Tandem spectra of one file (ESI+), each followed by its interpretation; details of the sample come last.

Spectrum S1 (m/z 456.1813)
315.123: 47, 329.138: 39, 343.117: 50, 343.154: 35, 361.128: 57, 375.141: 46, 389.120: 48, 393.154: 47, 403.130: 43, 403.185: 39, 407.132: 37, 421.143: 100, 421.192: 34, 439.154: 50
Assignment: Likely metal adduct ion. Elutes at 3.9 min.

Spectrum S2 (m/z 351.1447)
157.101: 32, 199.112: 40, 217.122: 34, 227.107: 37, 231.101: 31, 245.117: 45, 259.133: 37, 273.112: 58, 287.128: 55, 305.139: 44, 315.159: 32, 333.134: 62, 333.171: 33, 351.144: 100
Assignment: C18H23O7+; most likely C18H22O7 as [M+H]+. No structure assigned. Elutes at 3.9 min.

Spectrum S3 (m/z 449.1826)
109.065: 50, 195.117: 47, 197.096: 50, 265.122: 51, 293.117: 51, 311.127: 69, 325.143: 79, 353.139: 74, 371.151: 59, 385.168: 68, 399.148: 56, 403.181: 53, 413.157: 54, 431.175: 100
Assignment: Best ion formula, uncertain: C23H29O9+. Elutes at 3.9 min.

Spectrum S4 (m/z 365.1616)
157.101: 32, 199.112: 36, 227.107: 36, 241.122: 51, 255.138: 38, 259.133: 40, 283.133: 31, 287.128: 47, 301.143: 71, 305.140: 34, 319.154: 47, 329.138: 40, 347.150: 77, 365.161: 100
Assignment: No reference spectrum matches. Candidate ion formulas, none certain: C14H30NaO7S+ (score 0.21, explains 86%). Precursor loses C2H4O2 to 305.140. Small ions: 157.101 C12H13+. Elutes at 3.9 min.

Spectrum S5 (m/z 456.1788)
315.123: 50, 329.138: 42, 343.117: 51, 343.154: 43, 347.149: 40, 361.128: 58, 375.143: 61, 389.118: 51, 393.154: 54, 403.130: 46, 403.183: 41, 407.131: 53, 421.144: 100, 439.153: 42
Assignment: Likely metal adduct ion. Elutes at 3.9 min.

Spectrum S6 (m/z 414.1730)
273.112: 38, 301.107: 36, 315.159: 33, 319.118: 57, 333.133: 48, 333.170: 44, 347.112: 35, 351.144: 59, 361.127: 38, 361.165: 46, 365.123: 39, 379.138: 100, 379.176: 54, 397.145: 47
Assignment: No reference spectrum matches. Formula: undetermined. Elutes at 3.9 min.

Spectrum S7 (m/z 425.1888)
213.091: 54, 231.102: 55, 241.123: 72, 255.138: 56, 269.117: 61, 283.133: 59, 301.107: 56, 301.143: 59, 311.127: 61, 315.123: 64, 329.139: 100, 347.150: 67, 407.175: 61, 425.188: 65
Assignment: Reads as calcium adduct ion (CaC17H37O7S+). Elutes at 3.9 min.

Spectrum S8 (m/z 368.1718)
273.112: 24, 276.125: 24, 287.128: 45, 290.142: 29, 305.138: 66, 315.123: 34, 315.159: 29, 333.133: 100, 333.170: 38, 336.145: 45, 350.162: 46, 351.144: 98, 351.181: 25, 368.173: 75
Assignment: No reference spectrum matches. Formula: undetermined. Precursor loses H2O to 350.162, CH4O to 336.145. Elutes at 3.9 min.

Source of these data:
Source given for the study: environmental samples
Mass spectrometer: Q Exactive
Preparation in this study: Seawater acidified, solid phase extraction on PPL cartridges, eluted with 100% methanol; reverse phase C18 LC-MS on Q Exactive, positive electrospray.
Extract: solid phase extraction (PPL), methanol
Method: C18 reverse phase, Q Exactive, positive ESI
Setting: Station M
Material: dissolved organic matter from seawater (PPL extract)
Data set: Lab ETNP 2017 and 2018
Tags: DOM, marine metabolomes
